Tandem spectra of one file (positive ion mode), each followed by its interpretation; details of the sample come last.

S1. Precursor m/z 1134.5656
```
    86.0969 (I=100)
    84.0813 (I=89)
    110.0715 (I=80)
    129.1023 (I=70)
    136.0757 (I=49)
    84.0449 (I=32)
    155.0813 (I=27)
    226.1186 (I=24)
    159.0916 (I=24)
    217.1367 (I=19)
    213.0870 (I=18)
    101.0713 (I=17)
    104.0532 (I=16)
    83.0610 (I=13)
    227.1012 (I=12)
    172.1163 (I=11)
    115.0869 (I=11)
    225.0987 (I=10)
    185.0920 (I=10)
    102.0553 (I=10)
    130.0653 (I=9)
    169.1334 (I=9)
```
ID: By mass alone: 115.0869 C5H11N2O+, 110.0715 C5H8N3+, 102.0553 C4H8NO2+, 101.0713 C4H9N2O+, 86.0969 C5H12N+, 84.0813 C5H10N+, 84.0449 C4H6NO+, 83.0610 C4H7N2+. Possible markers: 110.0715 (histidine immonium), 86.0969 (leucine or isoleucine immonium), 84.0813 (lysine or pipecolate immonium). It comes off at 9.4 min.

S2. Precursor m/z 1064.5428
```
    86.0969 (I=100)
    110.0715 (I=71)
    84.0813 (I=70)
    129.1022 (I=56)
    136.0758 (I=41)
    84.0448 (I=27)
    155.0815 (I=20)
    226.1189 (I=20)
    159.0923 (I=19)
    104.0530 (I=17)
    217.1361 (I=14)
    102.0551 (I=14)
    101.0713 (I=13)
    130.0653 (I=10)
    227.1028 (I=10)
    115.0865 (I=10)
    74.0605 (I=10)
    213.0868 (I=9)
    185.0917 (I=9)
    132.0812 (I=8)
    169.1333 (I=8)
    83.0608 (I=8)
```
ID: By mass alone: 115.0865 C5H11N2O+, 110.0715 C5H8N3+, 102.0551 C4H8NO2+, 101.0713 C4H9N2O+, 86.0969 C5H12N+, 84.0813 C5H10N+, 84.0448 C4H6NO+, 83.0608 C4H7N2+, 74.0605 C3H8NO+. Possible markers: 110.0715 (histidine immonium), 86.0969 (leucine or isoleucine immonium), 84.0813 (lysine or pipecolate immonium). It comes off at 9.5 min.

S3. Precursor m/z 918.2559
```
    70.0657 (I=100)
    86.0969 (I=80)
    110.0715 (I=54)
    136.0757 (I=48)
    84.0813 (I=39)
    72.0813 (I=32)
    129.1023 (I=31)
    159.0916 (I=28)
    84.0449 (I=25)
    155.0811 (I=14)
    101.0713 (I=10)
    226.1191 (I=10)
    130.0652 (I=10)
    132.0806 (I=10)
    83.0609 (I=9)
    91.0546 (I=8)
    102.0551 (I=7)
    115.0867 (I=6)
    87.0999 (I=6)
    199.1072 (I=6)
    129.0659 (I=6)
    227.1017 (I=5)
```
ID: By mass alone: 129.0659 C5H9N2O2+, 115.0867 C5H11N2O+, 110.0715 C5H8N3+, 102.0551 C4H8NO2+, 101.0713 C4H9N2O+, 91.0546 C7H7+, 86.0969 C5H12N+, 84.0813 C5H10N+, 84.0449 C4H6NO+, 83.0609 C4H7N2+, 72.0813 C4H10N+, 70.0657 C4H8N+. Possible markers: 110.0715 (histidine immonium), 86.0969 (leucine or isoleucine immonium), 84.0813 (lysine or pipecolate immonium). It comes off at 9.4 min.

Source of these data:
MS platform: Q Exactive HF
Run type: blank
Study: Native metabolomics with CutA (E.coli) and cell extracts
